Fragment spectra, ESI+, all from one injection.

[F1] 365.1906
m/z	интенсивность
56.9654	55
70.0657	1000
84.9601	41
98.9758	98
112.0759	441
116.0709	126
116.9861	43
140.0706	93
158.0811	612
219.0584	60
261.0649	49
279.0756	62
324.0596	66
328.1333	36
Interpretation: Ion formula probably C15H29N2O8+. This scan alone may not settle the call. Elutes at 5.3 min.
Annotated peaks: 70.0657: C4H8N+ | 112.0759: C6H10NO+ | 116.0709: C5H10NO2+ | 140.0706: C7H10NO2+ | 158.0811: C7H12NO3+

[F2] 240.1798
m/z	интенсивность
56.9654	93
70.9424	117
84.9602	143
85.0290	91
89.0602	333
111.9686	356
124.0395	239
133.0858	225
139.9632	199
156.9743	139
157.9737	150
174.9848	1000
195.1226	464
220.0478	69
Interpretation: C10H26NO5+; most likely C10H22O5 as [M+NH4]+. No structure assigned. Much of the strong signal is not assigned to this ion. Elutes at 5.3 min.

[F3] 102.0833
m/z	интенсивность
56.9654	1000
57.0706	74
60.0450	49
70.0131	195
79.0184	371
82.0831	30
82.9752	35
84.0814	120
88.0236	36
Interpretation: No confident match or formula. Elutes at 5.4 min.

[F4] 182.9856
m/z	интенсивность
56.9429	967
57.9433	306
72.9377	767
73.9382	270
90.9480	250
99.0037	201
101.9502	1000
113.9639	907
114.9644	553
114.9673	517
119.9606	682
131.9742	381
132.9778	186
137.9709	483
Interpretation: Likely inorganic or metal-containing ion. Elutes at 5.4 min.

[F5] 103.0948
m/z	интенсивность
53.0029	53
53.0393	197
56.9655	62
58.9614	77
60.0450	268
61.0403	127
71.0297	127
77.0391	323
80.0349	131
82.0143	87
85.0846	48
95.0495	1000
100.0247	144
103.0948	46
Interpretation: No annotation. Elutes at 5.4 min.

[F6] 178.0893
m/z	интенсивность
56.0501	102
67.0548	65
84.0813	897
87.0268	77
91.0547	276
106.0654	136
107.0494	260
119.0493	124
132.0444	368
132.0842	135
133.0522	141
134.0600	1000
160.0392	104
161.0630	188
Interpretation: C7H16NO2S+; most likely C7H15NO2S as [M+H]+. No structure assigned. Elutes at 5.4 min.

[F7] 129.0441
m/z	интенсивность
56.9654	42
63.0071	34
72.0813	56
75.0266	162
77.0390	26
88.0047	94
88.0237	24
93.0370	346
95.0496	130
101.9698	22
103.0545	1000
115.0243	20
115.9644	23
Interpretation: Not annotated. Elutes at 5.4 min.

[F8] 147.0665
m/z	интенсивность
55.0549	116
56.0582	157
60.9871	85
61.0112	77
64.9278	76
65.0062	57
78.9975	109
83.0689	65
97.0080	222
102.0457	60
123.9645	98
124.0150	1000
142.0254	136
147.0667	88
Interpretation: Ion formula probably C6H12NOS+. What was isolated is the M+1 isotope of that ion. Elutes at 5.6 min.

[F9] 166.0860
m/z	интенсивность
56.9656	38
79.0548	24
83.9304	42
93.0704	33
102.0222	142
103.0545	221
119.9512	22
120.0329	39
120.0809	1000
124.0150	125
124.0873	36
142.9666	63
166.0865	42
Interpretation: [M+H]+ of C9H11NO2; best candidate, uncertain: Phenylalanine, NC(Cc1ccccc1)C(=O)O. The call may need more than this one scan. Elutes at 5.6 min.
Candidates for C9H11NO2 [M+H]+, with the chance of each: Phenylalanine, NC(Cc1ccccc1)C(=O)O (0.67) | something else (0.33)
Annotated peaks: 103.0545: C8H7+ | 120.0809: C8H10N+ | 166.0865: precursor

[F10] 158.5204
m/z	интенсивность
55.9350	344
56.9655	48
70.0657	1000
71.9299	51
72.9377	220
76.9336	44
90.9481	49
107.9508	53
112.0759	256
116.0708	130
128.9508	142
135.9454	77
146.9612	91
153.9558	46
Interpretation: Likely inorganic or metal-containing ion. Elutes at 5.8 min.

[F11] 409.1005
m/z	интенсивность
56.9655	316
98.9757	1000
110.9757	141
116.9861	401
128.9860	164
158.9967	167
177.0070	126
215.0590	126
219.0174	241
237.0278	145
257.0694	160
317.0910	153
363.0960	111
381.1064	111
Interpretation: Likely calcium adduct ion: CaC14H25O11+. Elutes at 5.9 min.

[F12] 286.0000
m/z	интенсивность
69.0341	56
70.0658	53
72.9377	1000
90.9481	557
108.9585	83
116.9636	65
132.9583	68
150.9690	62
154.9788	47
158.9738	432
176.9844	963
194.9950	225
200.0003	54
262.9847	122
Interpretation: Likely inorganic or metal-containing ion. Elutes at 6.0 min.

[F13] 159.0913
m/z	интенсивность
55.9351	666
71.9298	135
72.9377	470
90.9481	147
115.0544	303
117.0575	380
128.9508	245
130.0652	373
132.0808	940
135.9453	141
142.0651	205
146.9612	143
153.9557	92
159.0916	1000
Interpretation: Ion formula probably C10H11N2+. Elutes at 6.1 min.
Candidates for C10H12N2O [M+H-H2O]+, with the chance of each: 2-amino-1-(1H-indol-3-yl)ethanol, NCC(O)c1c[nH]c2ccccc12 (0.13) | something else (0.87)
Annotated peaks: 115.0544: C9H7+ | 117.0575: C8H7N+• | 130.0652: C9H8N+ | 132.0808: C9H10N+ | 142.0651: C10H8N+ | 159.0916: precursor

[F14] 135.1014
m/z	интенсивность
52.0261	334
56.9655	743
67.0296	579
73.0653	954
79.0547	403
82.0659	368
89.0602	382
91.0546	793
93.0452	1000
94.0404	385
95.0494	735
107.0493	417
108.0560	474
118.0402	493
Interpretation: C6H15O3+; most likely C6H14O3 as [M+H]+. No structure assigned. Elutes at 6.1 min.

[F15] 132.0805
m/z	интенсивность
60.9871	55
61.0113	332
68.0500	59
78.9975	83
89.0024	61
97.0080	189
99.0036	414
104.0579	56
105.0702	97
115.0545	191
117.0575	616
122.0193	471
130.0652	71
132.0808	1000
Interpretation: The ion is C9H10N+. Elutes at 6.1 min.

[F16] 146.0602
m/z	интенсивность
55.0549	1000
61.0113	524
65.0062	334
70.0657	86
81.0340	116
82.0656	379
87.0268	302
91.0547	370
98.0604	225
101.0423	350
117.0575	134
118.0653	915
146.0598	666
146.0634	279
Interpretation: Ion formula probably C9H8NO+. Elutes at 6.1 min.

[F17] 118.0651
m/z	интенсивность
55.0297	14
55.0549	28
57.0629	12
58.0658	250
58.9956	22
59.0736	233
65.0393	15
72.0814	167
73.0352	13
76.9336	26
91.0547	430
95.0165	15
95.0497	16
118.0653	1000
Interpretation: The ion is C8H8N+. This scan alone may not settle the call. Elutes at 6.1 min.

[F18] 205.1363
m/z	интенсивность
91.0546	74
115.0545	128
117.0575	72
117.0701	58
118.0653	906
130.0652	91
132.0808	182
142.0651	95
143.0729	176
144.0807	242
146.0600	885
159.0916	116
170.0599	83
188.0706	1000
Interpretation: Not annotated. Elutes at 6.2 min.

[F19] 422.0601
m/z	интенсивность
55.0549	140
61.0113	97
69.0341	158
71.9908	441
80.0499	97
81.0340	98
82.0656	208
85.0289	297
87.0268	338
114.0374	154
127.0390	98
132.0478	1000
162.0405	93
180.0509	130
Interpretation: Likely 4-Methylthiobutyl glucosinolate, CSCCCCC(=NOS(=O)(=O)O)SC1OC(CO)C(O)C(O)C1O or a close isomer (C12H23NO9S3, [M+H]+). Elutes at 6.3 min.
Candidates for C12H23NO9S3 [M+H]+, with the chance of each: 4-Methylthiobutyl glucosinolate, CSCCCCC(=NOS(=O)(=O)O)SC1OC(CO)C(O)C(O)C1O (0.48) | something else (0.52)
Annotated peaks: 55.0549: C4H7+ | 61.0113: C2H5S+ | 69.0341: C4H5O+ | 71.9908: C2H2NS+ | 80.0499: C5H6N+ | 81.0340: C5H5O+ | 82.0656: C5H8N+ | 85.0289: C4H5O2+ | 87.0268: C4H7S+ | 114.0374: C5H8NS+ | 127.0390: C6H7O3+ | 132.0478: C5H10NOS+

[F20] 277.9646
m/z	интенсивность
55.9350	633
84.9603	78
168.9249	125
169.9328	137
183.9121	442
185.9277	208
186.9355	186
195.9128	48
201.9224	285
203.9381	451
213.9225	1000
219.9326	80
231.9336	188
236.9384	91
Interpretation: Likely inorganic or metal-containing ion. Elutes at 6.6 min.

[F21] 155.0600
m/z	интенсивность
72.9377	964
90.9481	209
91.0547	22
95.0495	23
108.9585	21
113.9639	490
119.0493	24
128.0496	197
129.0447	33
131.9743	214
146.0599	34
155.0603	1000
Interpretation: Ion formula probably C10H7N2+. The call may need more than this one scan. Much of the strong signal is not assigned to this ion. Elutes at 6.9 min.

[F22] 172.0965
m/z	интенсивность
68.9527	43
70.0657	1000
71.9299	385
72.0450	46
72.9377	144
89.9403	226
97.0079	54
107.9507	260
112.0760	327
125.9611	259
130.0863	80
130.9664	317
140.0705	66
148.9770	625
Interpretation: C8H14NO3+; most likely C8H13NO3 as [M+H]+. No structure assigned. Much of the strong signal is not assigned to this ion. Elutes at 6.9 min.

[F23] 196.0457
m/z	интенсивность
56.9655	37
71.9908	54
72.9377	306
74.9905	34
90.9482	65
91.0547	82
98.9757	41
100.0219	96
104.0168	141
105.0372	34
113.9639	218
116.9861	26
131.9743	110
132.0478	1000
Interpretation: C6H14NO2S2+; most likely C6H13NO2S2 as [M+H]+. No structure assigned. Elutes at 6.9 min.
Annotated peaks: 71.9908: C2H2NS+ | 100.0219: C4H6NS+ | 104.0168: C3H6NOS+ | 132.0478: C5H10NOS+

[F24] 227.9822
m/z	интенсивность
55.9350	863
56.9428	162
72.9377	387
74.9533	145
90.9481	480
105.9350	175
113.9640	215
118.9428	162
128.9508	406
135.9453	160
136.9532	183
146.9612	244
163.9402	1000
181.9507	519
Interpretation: Likely inorganic or metal-containing ion. Elutes at 7.1 min.

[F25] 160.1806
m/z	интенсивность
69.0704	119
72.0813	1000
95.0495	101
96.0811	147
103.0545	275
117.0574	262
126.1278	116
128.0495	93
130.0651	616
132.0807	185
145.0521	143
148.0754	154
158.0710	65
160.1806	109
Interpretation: Ion formula probably C8H22N3+. Much of the strong signal is not assigned to this ion. Elutes at 7.1 min.

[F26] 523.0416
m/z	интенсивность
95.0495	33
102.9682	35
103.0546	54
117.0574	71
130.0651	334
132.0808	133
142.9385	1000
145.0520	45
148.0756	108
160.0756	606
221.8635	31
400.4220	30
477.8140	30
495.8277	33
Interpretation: Low-mass fragments fit 132.0808 C9H10N+, 130.0651 C9H8N+, 103.0546 C8H7+. Possible markers: 130.0651 (indole methylene). Elutes at 7.2 min.

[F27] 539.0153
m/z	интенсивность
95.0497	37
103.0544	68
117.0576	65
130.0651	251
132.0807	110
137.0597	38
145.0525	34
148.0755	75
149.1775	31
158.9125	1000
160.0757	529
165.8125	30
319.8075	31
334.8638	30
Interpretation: Low-mass fragments fit 132.0807 C9H10N+, 130.0651 C9H8N+, 103.0544 C8H7+. Possible markers: 130.0651 (indole methylene). Elutes at 7.2 min.

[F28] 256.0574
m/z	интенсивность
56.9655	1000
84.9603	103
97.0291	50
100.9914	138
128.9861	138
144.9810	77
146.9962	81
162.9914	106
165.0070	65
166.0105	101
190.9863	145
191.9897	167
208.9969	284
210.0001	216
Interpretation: The ion is C9H15KNO5+. This ion alone may not settle the call. Much of the strong signal is not assigned to this ion. Elutes at 7.3 min.

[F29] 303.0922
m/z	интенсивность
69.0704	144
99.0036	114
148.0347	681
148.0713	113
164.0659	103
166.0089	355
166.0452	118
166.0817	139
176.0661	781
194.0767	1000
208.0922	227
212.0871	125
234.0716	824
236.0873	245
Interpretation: Low-mass fragments fit 69.0704 C5H9+. Ranked ion formulas (unconfirmed): C12H20N2O3PS+ (87% of fragment height). Elutes at 7.3 min.

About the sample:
Species: Arabidopsis thaliana
MS platform: Q Exactive
Study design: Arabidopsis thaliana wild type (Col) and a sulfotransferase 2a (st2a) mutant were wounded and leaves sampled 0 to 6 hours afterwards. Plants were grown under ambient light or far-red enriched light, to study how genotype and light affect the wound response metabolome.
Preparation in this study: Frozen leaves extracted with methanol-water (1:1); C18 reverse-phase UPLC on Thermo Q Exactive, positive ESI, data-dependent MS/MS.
Sample metadata: treatment: wounding; genotype: sulfotransferase 2a mutant; setting: far-red enriched light; method: C18 reverse phase, positive ESI, Q Exactive; time: 6 h after wounding; extract: methanol-water (1:1); material: leaves
Dataset: Athaliana WT mutant 0-6h positive mode
